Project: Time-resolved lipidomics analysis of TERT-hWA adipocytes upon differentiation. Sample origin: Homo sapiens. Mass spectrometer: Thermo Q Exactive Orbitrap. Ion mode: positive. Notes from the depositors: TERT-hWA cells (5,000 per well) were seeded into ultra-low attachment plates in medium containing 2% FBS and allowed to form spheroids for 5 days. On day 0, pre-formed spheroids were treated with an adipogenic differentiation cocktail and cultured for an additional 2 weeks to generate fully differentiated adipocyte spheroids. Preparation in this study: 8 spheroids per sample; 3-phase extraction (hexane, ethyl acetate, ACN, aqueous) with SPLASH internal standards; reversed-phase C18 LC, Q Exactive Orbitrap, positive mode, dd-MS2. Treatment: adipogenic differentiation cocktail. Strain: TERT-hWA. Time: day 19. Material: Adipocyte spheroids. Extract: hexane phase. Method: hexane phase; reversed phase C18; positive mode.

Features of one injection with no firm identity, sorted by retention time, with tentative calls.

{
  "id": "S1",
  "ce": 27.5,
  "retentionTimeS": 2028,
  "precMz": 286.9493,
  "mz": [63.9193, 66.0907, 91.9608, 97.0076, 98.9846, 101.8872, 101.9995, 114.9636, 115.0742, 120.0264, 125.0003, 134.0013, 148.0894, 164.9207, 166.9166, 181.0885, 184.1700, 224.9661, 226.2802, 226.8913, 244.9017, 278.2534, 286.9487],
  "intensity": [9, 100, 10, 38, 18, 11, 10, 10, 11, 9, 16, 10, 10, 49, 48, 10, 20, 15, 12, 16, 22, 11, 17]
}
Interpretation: Reads as inorganic or metal-containing ion. A better scan would help confirm this. Estimated probability 0.78.

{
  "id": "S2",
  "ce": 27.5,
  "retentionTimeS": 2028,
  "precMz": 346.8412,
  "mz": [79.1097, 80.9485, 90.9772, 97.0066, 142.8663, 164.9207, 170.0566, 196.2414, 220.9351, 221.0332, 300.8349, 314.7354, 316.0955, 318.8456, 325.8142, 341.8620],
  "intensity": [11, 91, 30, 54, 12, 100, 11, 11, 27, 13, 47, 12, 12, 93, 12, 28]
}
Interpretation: Reads as inorganic or metal-containing ion. Estimated probability 0.80.

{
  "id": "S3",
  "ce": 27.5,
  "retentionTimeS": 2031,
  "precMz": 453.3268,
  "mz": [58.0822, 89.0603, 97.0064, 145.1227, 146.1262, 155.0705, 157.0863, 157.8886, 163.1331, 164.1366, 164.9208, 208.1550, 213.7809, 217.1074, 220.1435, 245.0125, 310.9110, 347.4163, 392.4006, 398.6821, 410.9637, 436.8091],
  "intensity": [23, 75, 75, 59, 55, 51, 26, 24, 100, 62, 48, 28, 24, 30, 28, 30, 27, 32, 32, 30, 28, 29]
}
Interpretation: The ion is C22H46NO8+. The selected precursor is its M+1 isotope peak.

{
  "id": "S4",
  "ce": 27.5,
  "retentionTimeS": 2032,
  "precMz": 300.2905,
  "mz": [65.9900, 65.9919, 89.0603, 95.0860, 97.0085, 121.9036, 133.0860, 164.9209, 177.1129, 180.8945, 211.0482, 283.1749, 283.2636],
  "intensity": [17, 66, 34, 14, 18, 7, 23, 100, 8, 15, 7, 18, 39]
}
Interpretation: Best ion formula, uncertain: C18H38NO2+. Some main peaks are unassigned, so the spectrum may be mixed. The spectrum may be mixed.

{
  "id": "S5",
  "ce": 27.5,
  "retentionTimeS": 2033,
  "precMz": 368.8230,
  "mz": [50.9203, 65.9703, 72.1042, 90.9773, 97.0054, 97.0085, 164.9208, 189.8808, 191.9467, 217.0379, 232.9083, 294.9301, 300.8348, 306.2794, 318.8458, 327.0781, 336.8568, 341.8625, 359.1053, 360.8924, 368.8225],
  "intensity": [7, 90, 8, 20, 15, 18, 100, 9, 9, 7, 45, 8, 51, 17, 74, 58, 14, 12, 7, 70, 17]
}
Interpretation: Reads as inorganic or metal-containing ion. Estimated probability 0.80.

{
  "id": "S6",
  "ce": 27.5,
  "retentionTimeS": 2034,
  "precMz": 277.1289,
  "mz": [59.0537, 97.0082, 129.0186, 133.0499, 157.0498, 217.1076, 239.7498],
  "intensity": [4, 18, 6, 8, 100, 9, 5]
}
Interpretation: Likely Triethyl citrate, CCOC(=O)CC(O)(CC(=O)OCC)C(=O)OCC (C12H20O7, [M+H]+). Class: Carboxylic acids and derivatives. Estimated probability 0.85.
Assigned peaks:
217.1076 C10H17O5+ (C2H4O2 lost)
157.0498 C7H9O4+ (C5H12O3 lost)
133.0499 C5H9O4+ (C7H12O3 lost)
129.0186 C5H5O4+ (C7H16O3 lost)
Structure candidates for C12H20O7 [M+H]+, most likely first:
Triethyl citrate, CCOC(=O)CC(O)(CC(=O)OCC)C(=O)OCC, p=85%
none of these, p=15%

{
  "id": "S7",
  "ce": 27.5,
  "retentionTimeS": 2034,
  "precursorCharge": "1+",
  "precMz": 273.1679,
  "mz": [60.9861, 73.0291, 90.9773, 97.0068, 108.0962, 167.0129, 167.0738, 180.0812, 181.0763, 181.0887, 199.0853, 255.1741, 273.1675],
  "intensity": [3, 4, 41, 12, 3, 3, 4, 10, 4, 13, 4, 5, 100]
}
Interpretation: The ion is C12H26NaO5+. Another ion of the same compound would help confirm this. The spectrum may be mixed.

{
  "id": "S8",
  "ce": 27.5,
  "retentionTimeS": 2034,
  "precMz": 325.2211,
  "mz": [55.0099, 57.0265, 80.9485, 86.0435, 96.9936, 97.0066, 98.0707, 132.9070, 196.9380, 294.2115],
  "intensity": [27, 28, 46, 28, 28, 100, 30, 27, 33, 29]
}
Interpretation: Best ion formula, uncertain: C18H30NO4+. The selected precursor is its M+1 isotope peak.

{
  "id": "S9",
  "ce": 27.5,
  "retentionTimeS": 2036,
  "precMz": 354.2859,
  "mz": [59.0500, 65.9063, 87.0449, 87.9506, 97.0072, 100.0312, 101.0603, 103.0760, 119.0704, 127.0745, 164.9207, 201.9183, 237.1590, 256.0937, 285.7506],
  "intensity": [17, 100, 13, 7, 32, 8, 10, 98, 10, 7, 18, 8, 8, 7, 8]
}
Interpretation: The ion is C17H40NO6+. A better scan would help confirm this.

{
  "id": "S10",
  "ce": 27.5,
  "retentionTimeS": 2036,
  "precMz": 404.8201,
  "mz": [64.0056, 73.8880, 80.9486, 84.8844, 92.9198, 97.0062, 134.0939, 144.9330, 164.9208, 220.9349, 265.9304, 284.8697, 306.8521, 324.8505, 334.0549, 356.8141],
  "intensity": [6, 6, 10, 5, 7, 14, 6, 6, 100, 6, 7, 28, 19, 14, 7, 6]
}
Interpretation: Reads as inorganic or metal-containing ion. Estimated probability 0.80.

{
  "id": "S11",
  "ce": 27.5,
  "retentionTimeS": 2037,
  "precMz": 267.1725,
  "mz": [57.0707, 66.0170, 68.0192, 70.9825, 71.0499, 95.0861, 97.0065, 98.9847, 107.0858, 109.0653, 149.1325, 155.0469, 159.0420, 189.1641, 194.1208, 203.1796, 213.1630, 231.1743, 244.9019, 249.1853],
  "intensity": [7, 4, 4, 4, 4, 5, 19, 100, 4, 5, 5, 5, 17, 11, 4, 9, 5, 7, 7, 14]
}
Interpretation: Fragments with one fitting formula: 95.0861 C7H11+, 57.0707 C4H9+. Formula: undetermined. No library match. The spectrum may be mixed.

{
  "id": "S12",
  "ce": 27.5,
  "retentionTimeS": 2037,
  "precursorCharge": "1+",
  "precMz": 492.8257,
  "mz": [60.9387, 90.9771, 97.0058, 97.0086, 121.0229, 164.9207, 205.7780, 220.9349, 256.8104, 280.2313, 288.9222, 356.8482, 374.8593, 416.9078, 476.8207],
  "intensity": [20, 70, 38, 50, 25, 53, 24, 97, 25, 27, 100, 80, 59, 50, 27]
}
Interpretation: Reads as inorganic or metal-containing ion. Estimated probability 0.80.

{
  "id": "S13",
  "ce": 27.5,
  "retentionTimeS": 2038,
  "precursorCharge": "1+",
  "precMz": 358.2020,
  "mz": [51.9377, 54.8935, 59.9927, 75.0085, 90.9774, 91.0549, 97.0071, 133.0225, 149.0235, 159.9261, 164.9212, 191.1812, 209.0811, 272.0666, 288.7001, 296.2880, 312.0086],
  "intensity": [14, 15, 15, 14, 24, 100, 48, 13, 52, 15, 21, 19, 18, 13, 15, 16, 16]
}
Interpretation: Best ion formula, uncertain: C21H28NO4+. Some main peaks are unassigned, so the spectrum may be mixed.

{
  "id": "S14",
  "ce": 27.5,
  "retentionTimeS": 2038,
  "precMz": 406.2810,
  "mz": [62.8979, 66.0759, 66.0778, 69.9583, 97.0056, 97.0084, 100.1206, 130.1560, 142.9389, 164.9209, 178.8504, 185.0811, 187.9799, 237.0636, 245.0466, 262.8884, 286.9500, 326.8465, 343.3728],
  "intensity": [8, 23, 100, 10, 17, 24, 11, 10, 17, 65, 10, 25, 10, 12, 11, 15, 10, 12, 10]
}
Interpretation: Best ion formula, uncertain: C20H40NO7+. The call may need more than this one scan. Some main peaks are unassigned, so the spectrum may be mixed.

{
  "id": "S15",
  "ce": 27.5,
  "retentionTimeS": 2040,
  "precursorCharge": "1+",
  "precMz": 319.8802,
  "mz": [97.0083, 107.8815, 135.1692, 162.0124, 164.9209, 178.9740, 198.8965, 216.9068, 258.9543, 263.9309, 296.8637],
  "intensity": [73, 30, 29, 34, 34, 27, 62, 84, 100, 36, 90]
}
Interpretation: Reads as inorganic or metal-containing ion. Estimated probability 0.80.

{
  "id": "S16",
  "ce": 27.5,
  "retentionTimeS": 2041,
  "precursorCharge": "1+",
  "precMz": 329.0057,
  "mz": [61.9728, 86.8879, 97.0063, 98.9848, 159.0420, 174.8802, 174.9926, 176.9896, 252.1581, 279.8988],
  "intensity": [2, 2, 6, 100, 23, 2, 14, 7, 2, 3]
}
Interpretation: Best ion formula, uncertain: C9H19Cl3O4P+. The selected precursor is its M+2 isotope peak.

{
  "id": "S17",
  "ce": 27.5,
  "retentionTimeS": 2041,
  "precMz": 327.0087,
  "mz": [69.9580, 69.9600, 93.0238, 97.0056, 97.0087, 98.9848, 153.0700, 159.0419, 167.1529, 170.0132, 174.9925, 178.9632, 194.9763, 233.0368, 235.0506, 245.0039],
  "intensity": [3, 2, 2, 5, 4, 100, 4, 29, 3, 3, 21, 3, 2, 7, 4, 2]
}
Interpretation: Best ion formula, uncertain: C9H19Cl3O4P+.

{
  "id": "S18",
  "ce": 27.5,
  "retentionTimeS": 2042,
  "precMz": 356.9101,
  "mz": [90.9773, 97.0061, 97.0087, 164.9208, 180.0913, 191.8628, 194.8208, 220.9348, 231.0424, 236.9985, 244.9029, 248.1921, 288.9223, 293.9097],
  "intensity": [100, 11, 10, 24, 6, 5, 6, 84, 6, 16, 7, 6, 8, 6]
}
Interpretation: Reads as inorganic or metal-containing ion. Estimated probability 0.80.

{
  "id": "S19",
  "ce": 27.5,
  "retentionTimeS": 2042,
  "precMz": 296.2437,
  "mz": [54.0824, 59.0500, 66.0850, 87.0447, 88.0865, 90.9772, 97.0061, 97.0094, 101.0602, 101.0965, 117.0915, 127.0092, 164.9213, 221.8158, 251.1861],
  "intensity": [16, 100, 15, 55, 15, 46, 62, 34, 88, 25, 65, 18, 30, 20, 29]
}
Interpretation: Best ion formula, uncertain: C14H34NO5+. The call may need more than this one scan. Estimated probability 0.82. The spectrum may be mixed.
Assigned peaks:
251.1861 C12H27O5+ (C2H7N lost)
117.0915 C6H13O2+ (C8H21NO3 lost)
101.0965 C6H13O+ (C8H21NO4 lost)
101.0602 C5H9O2+ (C9H25NO3 lost)
87.0447 C4H7O2+
59.0500 C3H7O+
Structure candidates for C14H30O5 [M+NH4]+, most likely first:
1-[2-[2-[2-(2-ethoxyethoxy)ethoxy]ethoxy]ethoxy]butane, CCCCOCCOCCOCCOCCOCC, p=35%
none of these, p=65%
